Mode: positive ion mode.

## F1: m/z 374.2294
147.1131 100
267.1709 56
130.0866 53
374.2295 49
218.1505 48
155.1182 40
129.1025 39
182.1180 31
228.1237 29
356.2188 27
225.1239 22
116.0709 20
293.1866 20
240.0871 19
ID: Losses from the precursor: H2O to 356.2188. Ion C17H32N3O6+, likely [M+H]+ of C17H31N3O6; structure open. Estimated probability 0.82. RT 2.0 min.

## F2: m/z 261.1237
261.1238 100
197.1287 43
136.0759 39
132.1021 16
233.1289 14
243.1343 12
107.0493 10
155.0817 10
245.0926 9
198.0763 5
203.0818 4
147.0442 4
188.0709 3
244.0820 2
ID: Losses from the precursor: CO to 233.1289. Fragment formulas: 233.1289 C13H17N2O2+, 155.0817 C7H11N2O2+, 136.0759 C8H10NO+, 107.0493 C7H7O+. The ion is C14H17N2O3+. Likely class: Carboxylic acids and derivatives. Estimated probability 0.99. RT 1.4 min.

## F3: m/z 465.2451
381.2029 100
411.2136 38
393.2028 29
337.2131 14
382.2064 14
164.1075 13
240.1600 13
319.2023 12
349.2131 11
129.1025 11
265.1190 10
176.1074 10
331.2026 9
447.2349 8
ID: Losses from the precursor: 3 H2O to 411.2136. Peaks explained: 411.2136 C20H31N2O7+, 381.2029 C19H29N2O6+. Tentative composition C20H37N2O10+. Estimated probability 0.65. RT 2.0 min.

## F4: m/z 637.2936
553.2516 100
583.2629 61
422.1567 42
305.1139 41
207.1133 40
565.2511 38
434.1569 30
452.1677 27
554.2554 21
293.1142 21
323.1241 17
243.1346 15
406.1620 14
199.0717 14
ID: Losses from the precursor: 3 H2O to 583.2629. No formula scored well. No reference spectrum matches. RT 1.8 min.

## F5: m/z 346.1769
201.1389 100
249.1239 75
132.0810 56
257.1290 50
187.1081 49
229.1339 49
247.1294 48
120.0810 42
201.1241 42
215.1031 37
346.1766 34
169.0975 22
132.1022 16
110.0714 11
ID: Small ions: 169.0975 C8H13N2O2+, 132.1022 C6H14NO2+, 132.0810 C9H10N+, 120.0810 C8H10N+, 110.0714 C5H8N3+. Ranked ion formulas (unconfirmed): C18H24N3O4+ (85% of fragment height). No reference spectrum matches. RT 2.1 min.

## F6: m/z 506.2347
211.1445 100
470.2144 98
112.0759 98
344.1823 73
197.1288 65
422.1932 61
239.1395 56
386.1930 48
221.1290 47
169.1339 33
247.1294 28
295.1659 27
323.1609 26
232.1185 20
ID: Losses from the precursor: 2 H2O to 470.2144, C6H10O5 to 344.1823. Fragment formulas: 470.2144 C21H32N3O9+, 422.1932 C20H28N3O7+, 344.1823 C15H26N3O6+, 211.1445 C11H19N2O2+, 197.1288 C10H17N2O2+, 112.0759 C6H10NO+. Ion C21H36N3O11+, likely [M+H]+ of C21H35N3O11; structure open. Estimated probability 0.90. RT 1.7 min.

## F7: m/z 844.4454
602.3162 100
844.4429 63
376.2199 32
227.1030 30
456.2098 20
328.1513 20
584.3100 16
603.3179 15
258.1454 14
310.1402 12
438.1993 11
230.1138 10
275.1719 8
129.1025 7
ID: Tentative composition C36H62N9O14+. Estimated probability 0.68. RT 1.9 min.

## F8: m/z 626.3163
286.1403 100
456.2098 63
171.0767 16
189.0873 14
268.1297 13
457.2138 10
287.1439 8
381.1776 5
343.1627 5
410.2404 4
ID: Assigned ions: 456.2098 C19H30N5O8+, 189.0873 C7H13N2O4+, 171.0767 C7H11N2O3+. Tentative composition C27H44N7O10+. Estimated probability 0.66. RT 1.6 min.

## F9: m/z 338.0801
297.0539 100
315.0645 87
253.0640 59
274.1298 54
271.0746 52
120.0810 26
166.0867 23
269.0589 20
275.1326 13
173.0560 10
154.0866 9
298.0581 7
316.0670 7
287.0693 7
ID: Small ions: 173.0560 C6H9N2O4+, 166.0867 C9H12NO2+, 154.0866 C8H12NO2+, 120.0810 C8H10N+. No formula scored well. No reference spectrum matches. RT 1.5 min.

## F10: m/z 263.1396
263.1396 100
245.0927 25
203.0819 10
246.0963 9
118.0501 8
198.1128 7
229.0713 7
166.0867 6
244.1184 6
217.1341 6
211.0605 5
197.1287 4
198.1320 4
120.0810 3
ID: Losses from the precursor: CH2O2 to 217.1341. The ion is C14H19N2O3+. This scan alone may not settle the call. RT 1.3 min.

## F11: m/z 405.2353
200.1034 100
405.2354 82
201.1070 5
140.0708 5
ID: Ion C17H33N4O7+, likely [M+H]+ of C17H32N4O7; structure open. This scan alone may not settle the call. Estimated probability 0.78. RT 1.9 min.

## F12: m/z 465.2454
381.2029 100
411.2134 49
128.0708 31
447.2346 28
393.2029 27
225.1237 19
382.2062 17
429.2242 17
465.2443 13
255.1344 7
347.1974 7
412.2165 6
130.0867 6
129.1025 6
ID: Losses from the precursor: H2O to 447.2346, 2 H2O to 429.2242, 3 H2O to 411.2134. Small ions: 130.0867 C6H12NO2+, 129.1025 C6H13N2O+, 128.0708 C6H10NO2+. Ranked ion formulas (unconfirmed): C21H33N6O6+ (88% of fragment height); C20H37N2O10+ (97% of fragment height). The first would be C21H32N6O6 as [M+H]+. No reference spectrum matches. RT 1.6 min.

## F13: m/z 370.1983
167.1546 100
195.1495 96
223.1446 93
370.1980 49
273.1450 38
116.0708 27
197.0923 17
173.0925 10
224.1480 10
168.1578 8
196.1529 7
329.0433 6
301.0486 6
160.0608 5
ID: Ion C17H28N3O6+, likely [M+H]+ of C17H27N3O6; structure open. Estimated probability 0.88. RT 1.4 min.

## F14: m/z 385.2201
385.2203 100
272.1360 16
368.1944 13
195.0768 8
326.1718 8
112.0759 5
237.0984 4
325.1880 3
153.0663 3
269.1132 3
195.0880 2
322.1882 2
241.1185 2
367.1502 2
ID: Losses from the precursor: NH3 to 368.1944. Small ions: 153.0663 C7H9N2O2+, 112.0759 C6H10NO+. No formula scored well. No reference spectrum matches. RT 1.2 min.

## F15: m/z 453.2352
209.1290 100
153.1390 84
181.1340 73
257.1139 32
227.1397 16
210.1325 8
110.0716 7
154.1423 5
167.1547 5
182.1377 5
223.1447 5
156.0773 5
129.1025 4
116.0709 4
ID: Assigned ions: 257.1139 C11H17N2O5+, 227.1397 C11H19N2O3+, 209.1290 C11H17N2O2+, 181.1340 C10H17N2O+, 153.1390 C9H17N2+, 110.0716 C5H8N3+. Ion C21H33N4O7+, likely [M+H]+ of C21H32N4O7; structure open. Estimated probability 0.85. RT 1.8 min.

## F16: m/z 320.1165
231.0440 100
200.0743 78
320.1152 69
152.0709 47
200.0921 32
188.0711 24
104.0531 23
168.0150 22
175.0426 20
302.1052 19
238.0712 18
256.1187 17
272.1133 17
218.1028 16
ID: Losses from the precursor: H2O to 302.1052, CH4S to 272.1133. Tentative composition C13H22NO6S+. Another ion of the same compound would help confirm this. Estimated probability 0.78. RT 1.9 min.

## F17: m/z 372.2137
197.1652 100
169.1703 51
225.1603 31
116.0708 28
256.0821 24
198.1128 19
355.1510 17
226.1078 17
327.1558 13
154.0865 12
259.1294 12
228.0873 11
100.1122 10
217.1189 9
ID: Losses from the precursor: C2H7N to 327.1558. Ion C17H30N3O6+, likely [M+H]+ of C17H29N3O6; structure open. Estimated probability 0.87. RT 2.0 min.

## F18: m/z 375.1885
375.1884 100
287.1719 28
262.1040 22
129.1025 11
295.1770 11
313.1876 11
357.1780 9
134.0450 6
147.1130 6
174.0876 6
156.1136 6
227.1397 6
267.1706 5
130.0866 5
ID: Losses from the precursor: H2O to 357.1780. Main product ions: 287.1719 C12H23N4O4+, 262.1040 C9H16N3O6+. Tentative composition C15H27N4O7+. Estimated probability 0.64. RT 1.6 min.

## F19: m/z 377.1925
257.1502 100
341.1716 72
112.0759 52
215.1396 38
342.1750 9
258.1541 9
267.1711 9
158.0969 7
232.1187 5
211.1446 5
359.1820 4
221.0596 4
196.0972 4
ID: Losses from the precursor: 2 H2O to 341.1716, C6H10O5 to 215.1396. Fragment formulas: 341.1716 C16H25N2O6+, 257.1502 C12H21N2O4+. Ion C16H29N2O8+, likely [M+H]+ of C16H28N2O8; structure open. Estimated probability 0.76. RT 1.8 min.

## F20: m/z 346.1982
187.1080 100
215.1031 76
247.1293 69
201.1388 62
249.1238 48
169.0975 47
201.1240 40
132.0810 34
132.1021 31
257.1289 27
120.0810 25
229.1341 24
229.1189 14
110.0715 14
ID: Tentatively Ile-Asp-Val, CCC(C)C(N)C(=O)NC(CC(=O)O)C(=O)NC(C(=O)O)C(C)C or a related isomer (C15H27N3O6, [M+H]+). Likely class: Polypeptides. Estimated probability 0.51. RT 2.0 min.

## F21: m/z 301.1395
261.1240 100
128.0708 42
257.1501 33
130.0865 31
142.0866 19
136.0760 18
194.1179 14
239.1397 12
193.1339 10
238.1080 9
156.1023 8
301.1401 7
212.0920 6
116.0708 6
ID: Losses from the precursor: CO2 to 257.1501. Ion C13H21N2O6+, likely [M+H]+ of C13H20N2O6; structure open. Likely class: Carboxylic acids and derivatives. Estimated probability 0.87. RT 1.5 min.

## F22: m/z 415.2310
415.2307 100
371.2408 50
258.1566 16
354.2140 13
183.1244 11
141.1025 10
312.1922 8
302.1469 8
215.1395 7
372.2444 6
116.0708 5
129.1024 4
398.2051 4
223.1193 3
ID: Losses from the precursor: CO2 to 371.2408. Small ions: 141.1025 C7H13N2O+, 129.1024 C6H13N2O+, 116.0708 C5H10NO2+. Ranked ion formulas (unconfirmed): C17H31N6O6+ (95% of fragment height). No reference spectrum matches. RT 1.4 min.

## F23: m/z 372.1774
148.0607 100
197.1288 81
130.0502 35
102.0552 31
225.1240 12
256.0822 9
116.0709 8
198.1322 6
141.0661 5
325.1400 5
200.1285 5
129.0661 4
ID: Ion C16H26N3O7+, likely [M+H]+ of C16H25N3O7; structure open. Likely class: Polypeptides. Estimated probability 0.88. RT 1.8 min.
Chance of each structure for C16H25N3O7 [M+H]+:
  CC(C)CC(NC(=O)C1CCC(=O)N1)C(=O)NC(CCC(=O)O)C(=O)O (in silico), p=11%
  CCC(C)C(NC(=O)C1CCC(=O)N1)C(=O)NC(CCC(=O)O)C(=O)O (in silico), p=3%
  other, p=86%

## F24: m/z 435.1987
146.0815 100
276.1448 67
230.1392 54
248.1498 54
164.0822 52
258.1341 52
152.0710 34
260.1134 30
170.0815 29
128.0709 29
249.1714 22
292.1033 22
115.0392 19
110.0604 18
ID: Small ions: 170.0815 C8H12NO3+, 152.0710 C8H10NO2+, 146.0815 C6H12NO3+, 128.0709 C6H10NO2+, 115.0392 C5H7O3+, 110.0604 C6H8NO+. No formula scored well. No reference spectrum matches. RT 1.5 min.

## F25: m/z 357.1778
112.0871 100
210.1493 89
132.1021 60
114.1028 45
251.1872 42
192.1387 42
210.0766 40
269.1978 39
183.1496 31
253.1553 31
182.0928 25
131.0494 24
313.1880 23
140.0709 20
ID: Losses from the precursor: CO2 to 313.1880. Tentative composition C15H25N4O6+. This scan alone may not settle the call. Estimated probability 0.73. RT 2.1 min.

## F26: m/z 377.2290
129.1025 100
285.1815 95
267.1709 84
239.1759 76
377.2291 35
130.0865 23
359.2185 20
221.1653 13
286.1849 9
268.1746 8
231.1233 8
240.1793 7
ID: Losses from the precursor: H2O to 359.2185. Fragments: 285.1815 C14H25N2O4+, 129.1025 C6H13N2O+. Ion C17H33N2O7+, likely [M+H]+ of C17H32N2O7; structure open. Estimated probability 0.87. RT 2.1 min.

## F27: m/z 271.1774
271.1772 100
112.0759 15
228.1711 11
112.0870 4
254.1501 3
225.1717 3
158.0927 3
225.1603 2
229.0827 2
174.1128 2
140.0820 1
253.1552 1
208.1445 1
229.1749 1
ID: Losses from the precursor: NH3 to 254.1501, HNCO to 228.1711, CH2O2 to 225.1717. Tentative composition C12H23N4O3+. Estimated probability 0.59. RT 1.6 min.

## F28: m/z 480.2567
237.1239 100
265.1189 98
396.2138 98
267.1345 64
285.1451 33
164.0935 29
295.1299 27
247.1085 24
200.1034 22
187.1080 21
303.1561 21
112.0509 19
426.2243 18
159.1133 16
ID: Losses from the precursor: 3 H2O to 426.2243. Small ions: 164.0935 C7H10N5+, 159.1133 C7H15N2O2+, 112.0509 C4H6N3O+. No formula scored well. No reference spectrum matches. RT 1.9 min.

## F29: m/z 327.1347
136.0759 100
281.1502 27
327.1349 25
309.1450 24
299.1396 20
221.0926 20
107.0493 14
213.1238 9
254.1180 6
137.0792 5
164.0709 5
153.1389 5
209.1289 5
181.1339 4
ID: Losses from the precursor: CO to 299.1396. Tentatively O=C1NC(Cc2ccc(O)cc2)C(=O)NC1Cc1ccc(O)cc1 or a related isomer (C18H18N2O4, [M+H]+). Estimated probability 0.64. RT 1.7 min.
Chance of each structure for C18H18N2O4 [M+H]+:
  O=C1NC(Cc2ccc(O)cc2)C(=O)NC1Cc1ccc(O)cc1, p=64%
  other, p=36%

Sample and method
Sample origin: Novosphingobium sp. CF614
Instrument: Q Exactive
Material: culture supernatant
Extract: methanol-water (1:1)
Strain: Novosphingobium sp. CF614
Method: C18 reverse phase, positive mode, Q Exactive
Medium: R2A
Dataset: Populus trees 153 microbial isolates
Repository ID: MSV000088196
